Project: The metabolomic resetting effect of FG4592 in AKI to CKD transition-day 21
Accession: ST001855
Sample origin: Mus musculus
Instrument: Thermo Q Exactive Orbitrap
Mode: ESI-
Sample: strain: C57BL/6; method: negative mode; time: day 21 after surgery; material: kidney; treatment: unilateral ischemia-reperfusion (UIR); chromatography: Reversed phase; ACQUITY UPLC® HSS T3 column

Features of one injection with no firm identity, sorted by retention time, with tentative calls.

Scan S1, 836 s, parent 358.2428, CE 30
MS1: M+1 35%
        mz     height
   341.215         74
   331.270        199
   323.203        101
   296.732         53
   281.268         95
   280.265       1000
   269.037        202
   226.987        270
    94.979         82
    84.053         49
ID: Neutral losses: H2O + NH3 to 323.203. Ranked ion formulas (unconfirmed): C19H36NO3S- (score 0.26, explains 54%). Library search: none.

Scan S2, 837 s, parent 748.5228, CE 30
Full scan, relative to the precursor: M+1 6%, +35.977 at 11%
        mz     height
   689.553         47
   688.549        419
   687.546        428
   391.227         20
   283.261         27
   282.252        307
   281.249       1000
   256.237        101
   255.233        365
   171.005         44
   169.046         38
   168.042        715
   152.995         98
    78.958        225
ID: Tentative composition C40H76O10P-.

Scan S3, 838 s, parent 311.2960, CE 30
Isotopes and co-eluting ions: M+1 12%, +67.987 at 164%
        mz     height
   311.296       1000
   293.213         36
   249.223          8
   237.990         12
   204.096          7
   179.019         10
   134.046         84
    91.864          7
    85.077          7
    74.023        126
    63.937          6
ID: Low-mass fragments fit 85.077 C4H9N2-, 74.023 C2H4NO2-. Often a marker: 74.023 (glycinate); isomers are possible. No confident formula. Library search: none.
